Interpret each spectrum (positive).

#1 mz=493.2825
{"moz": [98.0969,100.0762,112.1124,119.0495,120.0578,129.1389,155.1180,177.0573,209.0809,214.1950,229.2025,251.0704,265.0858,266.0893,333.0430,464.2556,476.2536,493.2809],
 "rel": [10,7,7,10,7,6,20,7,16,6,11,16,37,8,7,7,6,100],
 "ann": ["C6H12N+","C5H10NO+","C7H14N+","C8H7O+","C8H8O+•","C7H17N2+","C8H15N2O+","C13H7N+•","C11H13O4+","","C11H25N4O+","C16H11O3+","C17H13O3+","","","C27H34N3O4+ loss of CH3N","","C28H37N4O4+ (precursor)"]}
Which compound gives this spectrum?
Tentatively O=C1C2c3cc(ccc3OC2c2ccc(O)cc2)C2CC(O)=NCCCN1CCCCNCCCN2 or a related isomer (C28H36N4O4, [M+H]+). (p = 0.51). Elutes at 187 s.
Ranked candidates for C28H36N4O4 [M+H]+: 35% O=C1C2c3cc(ccc3OC2c2ccc(O)cc2)C2CC(O)=NCCCN1CCCCNCCCN2; 12% O=C1CC2NCCCNCCCCN(CCCN1)C(=O)C=Cc1ccc(O)c(c1)Oc1ccc2cc1; 11% O=C1CC2NCCCNCCCCN(CCCN1)C(=O)C1c3c(cccc32)OC1c1ccc(O)cc1; 6% O=C1CC2NCCCCNCCCN(CCCN1)C(=O)C1c3cc2ccc3OC1c1ccc(O)cc1; 36% none of these

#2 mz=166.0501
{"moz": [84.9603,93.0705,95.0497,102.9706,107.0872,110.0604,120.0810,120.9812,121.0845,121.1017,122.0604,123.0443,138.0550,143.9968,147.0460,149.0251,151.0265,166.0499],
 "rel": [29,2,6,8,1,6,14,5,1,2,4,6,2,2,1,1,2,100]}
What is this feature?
Ion formula C8H8NO3+; adduct and structure open. A better scan would help confirm this. Elutes at 187 s.

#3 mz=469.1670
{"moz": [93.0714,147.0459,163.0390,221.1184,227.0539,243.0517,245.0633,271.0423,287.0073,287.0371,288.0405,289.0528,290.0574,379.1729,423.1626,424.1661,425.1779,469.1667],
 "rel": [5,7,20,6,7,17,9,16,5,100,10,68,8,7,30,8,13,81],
 "ann": ["","","C9H7O3+","C13H17O3+","C8H12NaO6+","","C8H14NaO7+","C9H12NaO8+","","C9H12NaO9+","","C9H14NaO9+","","C18H28NaO7+ loss of C2H2O4","C19H28NaO9+ loss of CH2O2","","C19H30NaO9+ loss of CO2","C20H30NaO11+ (precursor)"]}
Best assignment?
C20H30NaO11+; most likely C20H30O11 as [M+Na]+. No structure assigned. (p = 0.88). Elutes at 189 s.

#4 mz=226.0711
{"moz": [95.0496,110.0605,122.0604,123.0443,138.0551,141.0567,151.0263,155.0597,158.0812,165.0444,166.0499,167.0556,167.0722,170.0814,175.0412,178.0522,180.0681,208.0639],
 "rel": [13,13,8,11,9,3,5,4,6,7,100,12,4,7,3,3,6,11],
 "ann": ["C6H7O+","C6H8NO+","C7H8NO+","C7H7O2+","C7H8NO2+ loss of C3H4O3","","","","","","C8H8NO3+ loss of C2H4O2","","","C8H12NO3+ loss of C2O2","","","",""]}
What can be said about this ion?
Tentatively HDMBOA, COc1ccc2c(c1)OC(O)C(=O)N2OC (C10H11NO5, [M+H]+). (p = 0.64). Elutes at 190 s.
Ranked candidates for C10H11NO5 [M+H]+: 64% HDMBOA, COc1ccc2c(c1)OC(O)C(=O)N2OC; 4% 4-hydroxy-2,7-dimethoxy-1,4-benzoxazin-3-one, COc1ccc2c(c1)OC(OC)C(=O)N2O; 3% COC(=O)C(=O)Nc1cc(OC)ccc1O (in silico); 29% none of these

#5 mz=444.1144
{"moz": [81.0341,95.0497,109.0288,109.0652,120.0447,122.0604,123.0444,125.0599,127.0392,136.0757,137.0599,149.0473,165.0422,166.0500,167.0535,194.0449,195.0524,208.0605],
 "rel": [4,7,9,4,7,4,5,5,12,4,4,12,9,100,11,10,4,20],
 "ann": ["","C6H7O+","C6H5O2+","","C7H6NO+","","C7H7O2+","C7H9O2+","C6H7O3+","","C8H9O2+","C8H7NO2+•","","C8H8NO3+","","C9H8NO4+","","C10H10NO4+"]}
Identity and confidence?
Best ion formula, uncertain: C18H22NO12+. (p = 0.51). Elutes at 190 s.

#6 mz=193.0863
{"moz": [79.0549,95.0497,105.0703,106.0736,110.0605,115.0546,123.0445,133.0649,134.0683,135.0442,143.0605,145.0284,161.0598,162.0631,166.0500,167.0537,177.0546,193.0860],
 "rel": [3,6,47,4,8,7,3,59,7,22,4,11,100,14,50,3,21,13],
 "ann": ["","C6H7O+ loss of C5H6O2","C8H9+ loss of C3H4O3","","","C9H7+ loss of C2H6O3","","C9H9O+ loss of C2H4O2","","C8H7O2+ loss of C3H6O","","C9H5O2+ loss of C2H8O","C10H9O2+ loss of CH4O","","","","C10H9O3+ loss of CH4","C11H13O3+ (precursor)"]}
Best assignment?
Likely Sinapyl alcohol, COc1cc(C=CCO)cc(OC)c1O or a close isomer (C11H14O4, [M+H-H2O]+). Class: Phenols. (p = 0.75). Elutes at 192 s.
Ranked candidates for C11H14O4 [M+H-H2O]+: 18% Sinapyl alcohol, COc1cc(C=CCO)cc(OC)c1O; 82% none of these

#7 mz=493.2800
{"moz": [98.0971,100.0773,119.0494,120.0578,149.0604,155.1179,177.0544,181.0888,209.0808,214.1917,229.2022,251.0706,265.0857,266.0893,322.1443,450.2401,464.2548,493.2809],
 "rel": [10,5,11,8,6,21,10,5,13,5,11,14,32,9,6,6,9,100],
 "ann": ["C6H12N+","","C8H7O+","C8H8O+•","C9H9O2+","C8H15N2O+","C10H9O3+","C13H11N+•","C11H13O4+","C11H24N3O+","C11H25N4O+","C16H11O3+","C17H13O3+","","C20H20NO3+","C26H32N3O4+ loss of C2H5N","C27H34N3O4+ loss of CH3N","C28H37N4O4+ (precursor)"]}
What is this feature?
Tentatively O=C1C2c3cc(ccc3OC2c2ccc(O)cc2)C2CC(O)=NCCCN1CCCCNCCCN2 or a related isomer (C28H36N4O4, [M+H]+). Class: 2-arylbenzofuran flavonoids. (p = 0.51). Elutes at 193 s.
Ranked candidates for C28H36N4O4 [M+H]+: 37% O=C1C2c3cc(ccc3OC2c2ccc(O)cc2)C2CC(O)=NCCCN1CCCCNCCCN2; 8% O=C1CC2NCCCCNCCCN(CCCN1)C(=O)C1c3cc2ccc3OC1c1ccc(O)cc1; 8% O=C1CC2NCCCNCCCCN(CCCN1)C(=O)C=Cc1ccc(O)c(c1)Oc1ccc2cc1; 6% O=C1CC2NCCCNCCCCN(CCCN1)C(=O)C1c3c(cccc32)OC1c1ccc(O)cc1; 41% none of these

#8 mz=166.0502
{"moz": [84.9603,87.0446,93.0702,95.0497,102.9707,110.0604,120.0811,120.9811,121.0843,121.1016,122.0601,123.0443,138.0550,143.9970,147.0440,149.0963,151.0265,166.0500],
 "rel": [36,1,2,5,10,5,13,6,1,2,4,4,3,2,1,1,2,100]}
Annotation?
Ion formula C8H8NO3+; adduct and structure open. A better scan would help confirm this. Elutes at 193 s.

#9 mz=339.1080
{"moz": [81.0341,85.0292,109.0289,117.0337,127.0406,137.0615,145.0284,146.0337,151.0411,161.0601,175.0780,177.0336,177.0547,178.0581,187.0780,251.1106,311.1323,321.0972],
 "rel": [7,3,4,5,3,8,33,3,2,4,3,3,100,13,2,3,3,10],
 "ann": ["C5H5O+","","C6H5O2+","C8H5O+","","","C9H5O2+","","","","","","C10H9O3+","","","","","C16H17O7+ loss of H2O"]}
What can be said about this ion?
Tentatively HY-N2723, COc1cc(C=CC(=O)OCC2OC(O)C(O)C(O)C2O)ccc1O or a related isomer (C16H20O9, [M+H-H2O]+). Class: Cinnamic acids and derivatives. (p = 0.51). Elutes at 193 s.
Ranked candidates for C16H20O9 [M+H-H2O]+: 19% HY-N2723, COc1cc(C=CC(=O)OCC2OC(O)C(O)C(O)C2O)ccc1O; 14% Feruloyl Hexoside, COc1cc(C=CC(=O)OC2OC(CO)C(O)C(O)C2O)ccc1O; 67% none of these

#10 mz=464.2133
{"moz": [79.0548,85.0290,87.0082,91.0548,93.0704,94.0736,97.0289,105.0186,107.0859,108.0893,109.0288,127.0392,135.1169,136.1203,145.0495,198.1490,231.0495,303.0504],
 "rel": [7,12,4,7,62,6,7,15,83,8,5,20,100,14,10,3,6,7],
 "ann": ["C6H7+","C4H5O2+","","C7H7+","C7H9+","","C5H5O2+","C3H5O4+","C8H11+","","C6H5O2+","C6H7O3+","C10H15+","","C6H9O4+","","",""]}
Best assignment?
C20H34NO11+; most likely C20H30O11 as [M+NH4]+. No structure assigned. This ion alone may not settle the call. (p = 0.84). Elutes at 194 s.

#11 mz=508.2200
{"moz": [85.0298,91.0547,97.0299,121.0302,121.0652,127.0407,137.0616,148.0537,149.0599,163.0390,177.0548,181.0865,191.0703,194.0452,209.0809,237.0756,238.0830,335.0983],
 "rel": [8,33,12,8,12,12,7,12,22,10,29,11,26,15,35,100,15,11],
 "ann": ["","C7H7+","","","C8H9O+","","","","C9H9O2+","C9H7O3+","C10H9O3+","C10H13O3+","C11H11O3+","C9H8NO4+","C11H13O4+","C12H13O5+","","C13H19O10+"]}
What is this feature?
C25H34NO10+; most likely C25H30O10 as [M+NH4]+. No structure assigned. (p = 0.77). Elutes at 195 s.

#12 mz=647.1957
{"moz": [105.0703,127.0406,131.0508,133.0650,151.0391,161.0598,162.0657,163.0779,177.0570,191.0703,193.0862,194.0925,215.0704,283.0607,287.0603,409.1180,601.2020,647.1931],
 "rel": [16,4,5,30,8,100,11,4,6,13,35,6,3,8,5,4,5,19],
 "ann": ["C8H9+","","","C9H9O+","C8H7O3+","C10H9O2+","","","","C11H11O3+","C11H13O3+","","","C16H11O5+","","","","C29H36NaO15+ (precursor)"]}
What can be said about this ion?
Best ion formula, uncertain: C29H36NaO15+. This ion alone may not settle the call. (p = 0.77). Elutes at 196 s.

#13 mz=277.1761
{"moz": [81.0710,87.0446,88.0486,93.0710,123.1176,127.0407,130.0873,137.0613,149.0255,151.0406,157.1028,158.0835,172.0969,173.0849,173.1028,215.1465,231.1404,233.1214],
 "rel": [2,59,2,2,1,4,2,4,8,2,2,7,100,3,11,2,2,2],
 "ann": ["","C4H7O2+","","","","","","","","","","","C8H14NO3+","","","","",""]}
Which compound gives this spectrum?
Best ion formula, uncertain: C12H25N2O5+. (p = 0.90). Elutes at 197 s.

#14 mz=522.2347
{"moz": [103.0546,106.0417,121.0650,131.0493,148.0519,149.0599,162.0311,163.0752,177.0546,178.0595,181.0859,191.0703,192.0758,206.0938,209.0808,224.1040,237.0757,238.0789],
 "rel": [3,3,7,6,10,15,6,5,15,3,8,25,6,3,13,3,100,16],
 "ann": ["","","C8H9O+","C9H7O+","C9H8O2+•","C9H9O2+","","C10H11O2+","C10H9O3+","","C10H13O3+","C11H11O3+","","","C11H13O4+","","C12H13O5+",""]}
Which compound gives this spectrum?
C26H36NO10+; most likely C26H32O10 as [M+NH4]+. No structure assigned. A better scan would help confirm this. (p = 0.75). Elutes at 198 s.

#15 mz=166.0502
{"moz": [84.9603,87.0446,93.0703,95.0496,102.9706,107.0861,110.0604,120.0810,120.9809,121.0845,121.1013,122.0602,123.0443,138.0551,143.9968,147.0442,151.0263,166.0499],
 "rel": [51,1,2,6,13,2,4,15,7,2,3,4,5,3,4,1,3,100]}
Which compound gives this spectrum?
Probably not a sample metabolite as such: calcium adduct ion, CaC2H12N3O3+. (p = 0.59). Elutes at 199 s.

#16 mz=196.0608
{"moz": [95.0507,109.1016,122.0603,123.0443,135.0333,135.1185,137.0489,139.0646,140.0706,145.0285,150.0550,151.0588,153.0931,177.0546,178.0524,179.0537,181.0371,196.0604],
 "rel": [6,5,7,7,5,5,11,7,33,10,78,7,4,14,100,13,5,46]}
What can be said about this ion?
Ion formula C9H10NO4+; adduct and structure open. This ion alone may not settle the call. Elutes at 199 s.

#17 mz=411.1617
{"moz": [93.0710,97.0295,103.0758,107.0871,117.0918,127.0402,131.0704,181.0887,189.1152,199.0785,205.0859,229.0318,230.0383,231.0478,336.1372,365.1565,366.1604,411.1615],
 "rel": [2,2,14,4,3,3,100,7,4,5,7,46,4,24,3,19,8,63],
 "ann": ["","","C5H11O2+","","","","C6H11O3+","","","","C12H13O3+","C7H10NaO7+","","C7H12NaO7+","","","","C18H28NaO9+ (precursor)"]}
What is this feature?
C18H28NaO9+; most likely C18H28O9 as [M+Na]+. No structure assigned. This ion alone may not settle the call. (p = 0.82). Elutes at 201 s.

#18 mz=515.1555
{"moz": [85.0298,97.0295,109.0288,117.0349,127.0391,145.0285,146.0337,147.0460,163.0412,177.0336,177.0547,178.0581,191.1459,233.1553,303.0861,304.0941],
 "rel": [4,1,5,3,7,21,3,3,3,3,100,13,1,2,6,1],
 "ann": ["","","C6H5O2+","","C6H7O3+","C9H5O2+","","","","","C10H9O3+","","","","C16H15O6+",""]}
What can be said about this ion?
C26H27O11+; most likely C26H26O11 as [M+H]+. No structure assigned. Class: Cinnamic acids and derivatives. (p = 0.71). Elutes at 201 s.
Ranked candidates for C26H28O12 [M+H-H2O]+: 9% COc1cc(C=CC(=O)OC2C(O)C(O)C(O)C(OC(=O)C=Cc3ccc(O)c(OC)c3)C2O)ccc1O; 6% COc1cc(C=CC(=O)OC2C(O)C(O)C(OC(=O)C=Cc3ccc(O)c(OC)c3)C(O)C2O)ccc1O; 85% none of these

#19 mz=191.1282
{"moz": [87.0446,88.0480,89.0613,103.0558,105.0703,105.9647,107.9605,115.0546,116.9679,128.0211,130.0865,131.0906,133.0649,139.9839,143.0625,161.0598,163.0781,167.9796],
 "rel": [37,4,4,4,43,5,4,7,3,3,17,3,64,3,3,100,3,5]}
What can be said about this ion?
C9H19O4+; most likely C9H18O4 as [M+H]+. No structure assigned. Much of the strong signal is not assigned to this ion. Elutes at 203 s.

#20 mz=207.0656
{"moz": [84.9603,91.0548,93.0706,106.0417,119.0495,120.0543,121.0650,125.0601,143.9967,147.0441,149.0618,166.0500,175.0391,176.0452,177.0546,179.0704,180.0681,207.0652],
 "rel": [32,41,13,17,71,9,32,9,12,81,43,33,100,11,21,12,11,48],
 "ann": ["","C7H7+ benzyl/tropylium","C7H9+","C7H6O+•","C8H7O+ loss of C3H4O3","","C8H9O+ loss of C3H2O3","C7H9O2+ loss of C4H2O2","","C9H7O2+ coumaroyl acylium","","","C10H7O3+ loss of CH4O","","C10H9O3+ feruloyl acylium","C10H11O3+ loss of CO","","C11H11O4+ (precursor)"]}
Best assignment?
[M+H-H2O]+ of C11H12O5, probably Sinapic acid, COc1cc(C=CC(=O)O)cc(OC)c1O. Class: Cinnamic acids and derivatives. (p = 0.78). Elutes at 203 s.
Ranked candidates for C11H12O5 [M+H-H2O]+: 78% Sinapic acid, COc1cc(C=CC(=O)O)cc(OC)c1O; 22% none of these

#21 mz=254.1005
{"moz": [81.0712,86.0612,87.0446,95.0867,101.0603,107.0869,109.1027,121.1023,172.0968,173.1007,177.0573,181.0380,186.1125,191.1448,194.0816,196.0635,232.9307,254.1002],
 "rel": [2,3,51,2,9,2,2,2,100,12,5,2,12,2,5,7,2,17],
 "ann": ["","","C4H7O2+","","C5H9O2+","","","","C8H14NO3+ loss of C2H3NaO2","","","","C9H16NO3+ loss of CHNaO2","","C10H12NO3+ loss of H5NaO2","","","C10H17NNaO5+ (precursor)"]}
Annotation?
Tentatively 2-[acetyl(2-acetyloxyethyl)amino]ethyl acetate, CC(=O)OCCN(CCOC(C)=O)C(C)=O (C10H17NO5, [M+Na]+). (p = 0.63). Elutes at 204 s.
Ranked candidates for C10H17NO5 [M+Na]+: 63% 2-[acetyl(2-acetyloxyethyl)amino]ethyl acetate, CC(=O)OCCN(CCOC(C)=O)C(C)=O; 37% none of these

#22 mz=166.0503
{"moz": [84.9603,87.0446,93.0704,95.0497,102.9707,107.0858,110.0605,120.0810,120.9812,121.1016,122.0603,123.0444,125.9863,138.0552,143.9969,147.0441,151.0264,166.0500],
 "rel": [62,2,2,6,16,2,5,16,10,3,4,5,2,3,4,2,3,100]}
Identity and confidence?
Probably not a sample metabolite as such: calcium adduct ion, CaC2H12N3O3+. (p = 0.59). Elutes at 205 s.

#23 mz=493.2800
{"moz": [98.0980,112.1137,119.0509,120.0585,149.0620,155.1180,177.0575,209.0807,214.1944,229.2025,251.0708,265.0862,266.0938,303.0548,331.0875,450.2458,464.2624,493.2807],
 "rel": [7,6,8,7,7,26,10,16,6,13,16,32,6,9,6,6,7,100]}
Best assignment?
Best ion formula, uncertain: C27H41O8+. May be an in-source fragment. Elutes at 205 s.

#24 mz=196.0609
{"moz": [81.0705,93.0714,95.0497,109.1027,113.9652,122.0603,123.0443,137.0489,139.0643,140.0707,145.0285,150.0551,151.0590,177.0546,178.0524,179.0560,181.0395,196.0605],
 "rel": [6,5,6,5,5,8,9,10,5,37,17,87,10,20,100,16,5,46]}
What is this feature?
Best ion formula, uncertain: C9H10NO4+. This ion alone may not settle the call. Elutes at 206 s.

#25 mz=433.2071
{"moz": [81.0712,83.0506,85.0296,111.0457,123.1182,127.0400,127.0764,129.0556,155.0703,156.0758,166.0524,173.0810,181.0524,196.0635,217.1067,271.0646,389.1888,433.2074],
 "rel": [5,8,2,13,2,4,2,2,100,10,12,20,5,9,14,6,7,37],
 "ann": ["","","","","","","","","C8H11O3+","","","C8H13O4+","","","C10H17O5+","","","C20H33O10+ (precursor)"]}
Annotation?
Best ion formula, uncertain: C20H33O10+. This ion alone may not settle the call. (p = 0.51). Elutes at 206 s.

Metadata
Organism: Zea mays
MS platform: Q-Exactive
Study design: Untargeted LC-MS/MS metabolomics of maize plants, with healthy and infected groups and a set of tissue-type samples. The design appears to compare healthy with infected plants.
Health: healthy
Method: Q-Exactive LC-MS/MS
Study: 3D-Maize I
Keywords: Maize, Metabolomics, LC-MS/MS
